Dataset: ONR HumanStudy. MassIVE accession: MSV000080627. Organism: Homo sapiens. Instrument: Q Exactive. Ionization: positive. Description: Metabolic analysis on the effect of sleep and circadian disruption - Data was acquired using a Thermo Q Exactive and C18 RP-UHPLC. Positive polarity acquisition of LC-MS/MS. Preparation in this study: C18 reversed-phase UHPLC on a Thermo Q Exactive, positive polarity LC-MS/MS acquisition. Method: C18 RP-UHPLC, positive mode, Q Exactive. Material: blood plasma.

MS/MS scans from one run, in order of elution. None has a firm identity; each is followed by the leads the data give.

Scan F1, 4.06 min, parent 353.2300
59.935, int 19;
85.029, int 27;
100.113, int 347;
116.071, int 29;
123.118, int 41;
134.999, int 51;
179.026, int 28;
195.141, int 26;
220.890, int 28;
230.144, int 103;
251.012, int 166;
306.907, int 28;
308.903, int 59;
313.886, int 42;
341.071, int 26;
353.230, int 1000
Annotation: Tentative composition C20H33O5+. A better scan would help confirm this.

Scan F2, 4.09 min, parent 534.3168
81.071, int 23;
86.096, int 132 = C5H12N+;
95.086, int 21;
104.107, int 1000 = C5H14NO+;
105.111, int 28;
146.982, int 131 = C2H5NaO4P+;
184.073, int 158;
351.252, int 40;
475.244, int 294 = C21H41NaO8P+ (loss of C3H9N);
476.253, int 64
Annotation: A weak lead: LPC 16:0;O, C24H50NO8P, [M+Na]+.

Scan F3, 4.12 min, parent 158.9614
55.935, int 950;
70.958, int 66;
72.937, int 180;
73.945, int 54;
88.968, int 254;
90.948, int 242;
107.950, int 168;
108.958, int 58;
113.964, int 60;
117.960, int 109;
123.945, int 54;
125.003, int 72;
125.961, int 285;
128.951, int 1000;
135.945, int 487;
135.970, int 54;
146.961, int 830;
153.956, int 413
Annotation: Reads as inorganic or metal-containing ion.

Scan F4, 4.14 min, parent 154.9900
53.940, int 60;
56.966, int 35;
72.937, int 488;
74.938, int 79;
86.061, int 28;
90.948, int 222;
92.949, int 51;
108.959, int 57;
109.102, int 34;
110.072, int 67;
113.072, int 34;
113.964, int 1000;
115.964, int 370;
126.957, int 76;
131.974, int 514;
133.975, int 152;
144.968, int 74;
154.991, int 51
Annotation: Reads as inorganic or metal-containing ion.

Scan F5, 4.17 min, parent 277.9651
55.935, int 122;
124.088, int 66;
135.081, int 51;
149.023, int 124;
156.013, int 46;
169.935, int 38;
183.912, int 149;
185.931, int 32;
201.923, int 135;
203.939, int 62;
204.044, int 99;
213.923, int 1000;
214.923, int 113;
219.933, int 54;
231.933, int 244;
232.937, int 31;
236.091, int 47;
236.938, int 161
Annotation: Reads as inorganic or metal-containing ion.

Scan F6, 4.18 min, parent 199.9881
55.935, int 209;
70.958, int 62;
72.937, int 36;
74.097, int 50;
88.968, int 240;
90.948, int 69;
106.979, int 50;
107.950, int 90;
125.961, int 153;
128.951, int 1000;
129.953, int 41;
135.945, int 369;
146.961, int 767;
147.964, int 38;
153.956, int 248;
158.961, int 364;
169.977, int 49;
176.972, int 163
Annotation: Reads as inorganic or metal-containing ion.

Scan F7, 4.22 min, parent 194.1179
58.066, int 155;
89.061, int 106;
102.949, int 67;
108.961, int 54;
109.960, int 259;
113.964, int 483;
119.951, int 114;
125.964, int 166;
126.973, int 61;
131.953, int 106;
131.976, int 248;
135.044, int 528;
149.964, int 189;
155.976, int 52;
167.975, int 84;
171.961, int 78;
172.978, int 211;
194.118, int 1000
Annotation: Tentative composition C11H16NO2+.

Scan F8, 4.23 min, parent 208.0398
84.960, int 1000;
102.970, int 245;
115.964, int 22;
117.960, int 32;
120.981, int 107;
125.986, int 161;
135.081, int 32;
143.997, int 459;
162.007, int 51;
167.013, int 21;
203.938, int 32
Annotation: Reads as calcium adduct ion (CaC7H10N3O2+).

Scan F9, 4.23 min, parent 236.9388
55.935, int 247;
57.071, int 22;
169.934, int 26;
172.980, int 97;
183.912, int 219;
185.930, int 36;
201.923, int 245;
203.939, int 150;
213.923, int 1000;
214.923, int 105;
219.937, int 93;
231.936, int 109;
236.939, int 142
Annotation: Reads as inorganic or metal-containing ion.

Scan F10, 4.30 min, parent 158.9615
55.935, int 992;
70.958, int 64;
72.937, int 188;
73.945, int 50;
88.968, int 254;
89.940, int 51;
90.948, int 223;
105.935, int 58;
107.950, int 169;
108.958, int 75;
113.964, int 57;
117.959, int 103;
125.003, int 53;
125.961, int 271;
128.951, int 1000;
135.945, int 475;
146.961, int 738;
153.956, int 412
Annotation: Reads as inorganic or metal-containing ion.

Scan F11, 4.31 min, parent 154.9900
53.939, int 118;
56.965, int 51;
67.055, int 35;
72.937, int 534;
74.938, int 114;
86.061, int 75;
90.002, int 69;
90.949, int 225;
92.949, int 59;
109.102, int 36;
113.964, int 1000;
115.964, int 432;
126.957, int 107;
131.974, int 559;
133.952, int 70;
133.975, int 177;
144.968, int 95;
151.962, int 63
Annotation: Reads as inorganic or metal-containing ion.

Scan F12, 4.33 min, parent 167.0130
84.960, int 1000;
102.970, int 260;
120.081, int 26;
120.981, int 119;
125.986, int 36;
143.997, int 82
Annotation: Reads as inorganic or metal-containing ion.

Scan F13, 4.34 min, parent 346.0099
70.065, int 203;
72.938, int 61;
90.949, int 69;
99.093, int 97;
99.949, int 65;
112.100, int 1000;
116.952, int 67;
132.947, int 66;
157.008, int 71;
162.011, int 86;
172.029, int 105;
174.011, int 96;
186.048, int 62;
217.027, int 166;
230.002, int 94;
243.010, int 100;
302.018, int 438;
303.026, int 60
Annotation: Reads as iron adduct ion (FeC10H14N2O8+). A better scan would help confirm this.

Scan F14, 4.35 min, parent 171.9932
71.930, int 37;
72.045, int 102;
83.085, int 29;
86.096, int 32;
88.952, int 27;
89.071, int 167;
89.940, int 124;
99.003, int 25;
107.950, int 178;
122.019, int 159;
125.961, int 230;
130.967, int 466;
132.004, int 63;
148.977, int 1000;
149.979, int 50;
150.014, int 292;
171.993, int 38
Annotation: Reads as inorganic or metal-containing ion.

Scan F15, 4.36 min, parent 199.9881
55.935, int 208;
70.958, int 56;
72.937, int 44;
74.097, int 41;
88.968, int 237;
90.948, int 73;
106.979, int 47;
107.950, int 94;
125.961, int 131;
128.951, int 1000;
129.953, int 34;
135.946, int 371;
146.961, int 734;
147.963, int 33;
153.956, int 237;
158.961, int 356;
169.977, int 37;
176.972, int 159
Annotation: Reads as inorganic or metal-containing ion.

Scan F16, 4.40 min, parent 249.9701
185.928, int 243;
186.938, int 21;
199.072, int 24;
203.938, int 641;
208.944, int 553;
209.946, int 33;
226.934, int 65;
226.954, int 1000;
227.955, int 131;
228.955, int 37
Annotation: Reads as inorganic or metal-containing ion.

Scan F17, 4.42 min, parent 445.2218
57.034, int 45 = C3H5O+;
69.034, int 95 = C4H5O+;
71.050, int 63 = C4H7O+;
89.061, int 49;
117.055, int 198 = C5H9O3+;
118.059, int 65;
133.065, int 1000 = C9H9O+;
135.081, int 357 = C9H11O+;
143.070, int 298 = C7H11O3+;
145.086, int 380 = C7H13O3+;
173.096, int 182 = C12H13O+;
174.102, int 64;
191.110, int 60;
209.117, int 305 = C12H17O3+;
279.127, int 45
Annotation: Likely formula C25H32O7 ([M+H]+, ion C25H33O7+). Likely class: Benzene and substituted derivatives.
Ranked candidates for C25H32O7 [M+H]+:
  C=C(C)C(=O)OCC(O)COc1ccc(C(C)(C)c2ccc(OCC(O)CO)cc2)cc1 (in silico) (0.20)
  other (0.80)

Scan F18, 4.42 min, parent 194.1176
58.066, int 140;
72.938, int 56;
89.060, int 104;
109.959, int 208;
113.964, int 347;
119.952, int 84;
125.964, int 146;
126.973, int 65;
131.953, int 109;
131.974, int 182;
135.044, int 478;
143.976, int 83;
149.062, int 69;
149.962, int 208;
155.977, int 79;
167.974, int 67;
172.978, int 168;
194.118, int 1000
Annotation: Tentative composition C11H16NO2+.

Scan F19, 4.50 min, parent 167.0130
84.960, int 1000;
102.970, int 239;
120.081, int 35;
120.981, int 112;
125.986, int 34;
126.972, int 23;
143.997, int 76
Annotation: Reads as inorganic or metal-containing ion.

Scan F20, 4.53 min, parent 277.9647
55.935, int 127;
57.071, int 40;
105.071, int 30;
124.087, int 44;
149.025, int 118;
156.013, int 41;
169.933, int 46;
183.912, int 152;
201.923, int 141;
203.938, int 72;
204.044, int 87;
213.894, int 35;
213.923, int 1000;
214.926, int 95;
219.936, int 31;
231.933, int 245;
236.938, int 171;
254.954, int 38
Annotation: Reads as inorganic or metal-containing ion.

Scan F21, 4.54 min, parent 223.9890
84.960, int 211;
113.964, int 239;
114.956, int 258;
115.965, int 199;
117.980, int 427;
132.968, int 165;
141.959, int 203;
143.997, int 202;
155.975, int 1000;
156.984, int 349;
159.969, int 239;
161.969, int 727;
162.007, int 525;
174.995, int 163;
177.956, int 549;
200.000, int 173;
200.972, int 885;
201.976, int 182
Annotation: Reads as inorganic or metal-containing ion. A better scan would help confirm this.

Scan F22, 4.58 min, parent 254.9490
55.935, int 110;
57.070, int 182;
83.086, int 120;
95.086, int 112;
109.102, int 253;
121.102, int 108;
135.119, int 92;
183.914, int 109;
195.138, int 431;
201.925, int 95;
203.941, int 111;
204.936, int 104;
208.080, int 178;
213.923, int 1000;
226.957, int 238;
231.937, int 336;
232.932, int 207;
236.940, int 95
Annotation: Reads as inorganic or metal-containing ion.

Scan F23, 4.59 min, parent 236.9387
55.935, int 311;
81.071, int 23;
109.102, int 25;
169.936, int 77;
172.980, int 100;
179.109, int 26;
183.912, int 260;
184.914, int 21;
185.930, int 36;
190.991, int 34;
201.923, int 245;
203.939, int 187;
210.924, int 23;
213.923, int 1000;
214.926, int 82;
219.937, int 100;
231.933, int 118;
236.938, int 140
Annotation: Reads as inorganic or metal-containing ion.

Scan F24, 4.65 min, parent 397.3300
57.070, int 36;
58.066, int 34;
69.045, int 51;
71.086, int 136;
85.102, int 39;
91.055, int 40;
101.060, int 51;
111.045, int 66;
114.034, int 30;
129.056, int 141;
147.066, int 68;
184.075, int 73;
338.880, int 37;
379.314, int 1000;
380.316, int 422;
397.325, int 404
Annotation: Low-mass fragments fit 111.045 C6H7O2+, 101.060 C5H9O2+, 71.086 C5H11+, 69.045 C3H5N2+. No confident formula. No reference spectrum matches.

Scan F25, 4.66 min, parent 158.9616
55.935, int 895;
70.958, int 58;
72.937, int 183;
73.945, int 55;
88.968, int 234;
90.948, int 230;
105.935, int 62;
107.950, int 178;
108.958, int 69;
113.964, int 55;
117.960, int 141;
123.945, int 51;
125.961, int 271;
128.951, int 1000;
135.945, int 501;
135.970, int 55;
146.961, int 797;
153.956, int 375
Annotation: Reads as inorganic or metal-containing ion.
